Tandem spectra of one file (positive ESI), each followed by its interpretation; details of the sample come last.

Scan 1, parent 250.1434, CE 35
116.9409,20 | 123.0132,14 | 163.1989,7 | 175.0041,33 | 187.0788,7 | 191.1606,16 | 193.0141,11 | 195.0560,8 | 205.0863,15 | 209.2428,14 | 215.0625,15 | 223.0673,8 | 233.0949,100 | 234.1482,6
Best ion formula, uncertain: C14H20NO3+. Much of the strong signal is not assigned to this ion. tR 78.1 min.

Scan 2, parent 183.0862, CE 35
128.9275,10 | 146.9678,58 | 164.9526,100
Best ion formula, uncertain: C6H15O6+. Much of the strong signal is not assigned to this ion. tR 76.1 min.

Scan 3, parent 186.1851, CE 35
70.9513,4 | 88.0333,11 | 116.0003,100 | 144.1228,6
Best ion formula, uncertain: C11H24NO+. Much of the strong signal is not assigned to this ion. tR 77.1 min.

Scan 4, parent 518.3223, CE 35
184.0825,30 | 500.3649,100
Best ion formula, uncertain: C26H49NO7P+. This scan alone may not settle the call. Much of the strong signal is not assigned to this ion. tR 76.4 min.

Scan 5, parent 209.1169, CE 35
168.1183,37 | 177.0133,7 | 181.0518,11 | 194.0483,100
Best ion formula, uncertain: C12H17O3+. Much of the strong signal is not assigned to this ion. tR 78.2 min.

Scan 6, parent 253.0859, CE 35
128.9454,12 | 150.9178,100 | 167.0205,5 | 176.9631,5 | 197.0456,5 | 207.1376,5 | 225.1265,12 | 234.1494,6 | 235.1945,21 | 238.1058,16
Best ion formula, uncertain: C16H13O3+. This scan alone may not settle the call. Much of the strong signal is not assigned to this ion. tR 77.2 min.

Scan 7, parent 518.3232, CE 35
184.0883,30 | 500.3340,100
Best ion formula, uncertain: C26H49NO7P+. Much of the strong signal is not assigned to this ion. tR 76.5 min.

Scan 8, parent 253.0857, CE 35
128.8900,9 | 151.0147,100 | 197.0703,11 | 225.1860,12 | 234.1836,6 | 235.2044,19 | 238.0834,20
Best ion formula, uncertain: C16H13O3+. This scan alone may not settle the call. Much of the strong signal is not assigned to this ion. tR 77.6 min.

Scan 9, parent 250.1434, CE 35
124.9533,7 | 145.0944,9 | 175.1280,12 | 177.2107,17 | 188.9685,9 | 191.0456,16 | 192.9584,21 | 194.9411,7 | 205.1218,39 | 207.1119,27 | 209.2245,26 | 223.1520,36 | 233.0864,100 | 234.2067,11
Best ion formula, uncertain: C14H20NO3+. Much of the strong signal is not assigned to this ion. tR 78.5 min.

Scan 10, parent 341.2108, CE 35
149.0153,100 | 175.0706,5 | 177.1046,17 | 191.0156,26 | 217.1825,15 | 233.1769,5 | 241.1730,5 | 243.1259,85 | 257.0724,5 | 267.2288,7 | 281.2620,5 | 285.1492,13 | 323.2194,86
Best ion formula, uncertain: C22H29O3+. This ion alone may not settle the call. Much of the strong signal is not assigned to this ion. tR 78.7 min.

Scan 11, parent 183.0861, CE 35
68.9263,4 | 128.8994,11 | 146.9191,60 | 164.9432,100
Best ion formula, uncertain: C6H15O6+. This scan alone may not settle the call. Much of the strong signal is not assigned to this ion. tR 77.7 min.

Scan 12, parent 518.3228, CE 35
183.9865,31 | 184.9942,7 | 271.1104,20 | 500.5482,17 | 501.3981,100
Best ion formula, uncertain: C26H49NO7P+. This scan alone may not settle the call. Much of the strong signal is not assigned to this ion. tR 76.6 min.

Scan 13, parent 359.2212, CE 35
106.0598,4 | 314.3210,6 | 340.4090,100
Best ion formula, uncertain: C22H31O4+. This scan alone may not settle the call. Much of the strong signal is not assigned to this ion. tR 78.5 min.

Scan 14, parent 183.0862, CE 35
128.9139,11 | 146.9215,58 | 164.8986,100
Best ion formula, uncertain: C6H15O6+. Much of the strong signal is not assigned to this ion. tR 78.7 min.

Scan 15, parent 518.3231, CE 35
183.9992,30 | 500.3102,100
Best ion formula, uncertain: C26H49NO7P+. This scan alone may not settle the call. tR 76.5 min.

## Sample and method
Listed for the study as a whole: Petroselinum crispum, blank sample
Acquired on: LTQ-FT (Thermo Fisher Scientific)
This injection: organism: Petroselinum crispum; treatment: greenhouse grown; tissue: shoot; cultivar: Paramount
Project: LC-MS analysis of parsley
Repository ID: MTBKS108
